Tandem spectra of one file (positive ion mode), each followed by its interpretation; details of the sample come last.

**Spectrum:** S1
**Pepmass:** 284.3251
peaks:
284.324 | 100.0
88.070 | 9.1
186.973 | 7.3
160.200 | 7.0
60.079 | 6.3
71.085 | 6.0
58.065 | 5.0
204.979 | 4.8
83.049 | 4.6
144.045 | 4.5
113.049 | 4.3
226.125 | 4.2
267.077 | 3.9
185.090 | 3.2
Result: Small ions: 71.085 C5H11+, 60.079 C3H10N+, 58.065 C3H8N+. Formula: undetermined. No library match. Elutes at 2.8 min. Collision energy 15.

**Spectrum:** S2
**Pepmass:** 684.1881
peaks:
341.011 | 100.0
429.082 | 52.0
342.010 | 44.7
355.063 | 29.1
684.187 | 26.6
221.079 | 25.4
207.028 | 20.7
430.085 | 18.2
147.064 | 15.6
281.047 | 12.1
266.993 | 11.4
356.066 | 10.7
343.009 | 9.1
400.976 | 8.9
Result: Ranked ion formulas (unconfirmed): C26H39NO18P+ (100% of fragment height). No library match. Elutes at 2.8 min. Collision energy 15.

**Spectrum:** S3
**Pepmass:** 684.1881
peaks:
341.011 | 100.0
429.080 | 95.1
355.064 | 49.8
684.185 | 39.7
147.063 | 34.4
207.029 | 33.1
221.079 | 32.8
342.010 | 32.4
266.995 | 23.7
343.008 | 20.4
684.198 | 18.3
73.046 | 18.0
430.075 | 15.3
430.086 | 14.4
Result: Ranked ion formulas (unconfirmed): C26H39NO18P+ (96% of fragment height). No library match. Elutes at 2.8 min. Collision energy 15.

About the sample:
Mass spectrometer: Waters SYNAPT G2-S
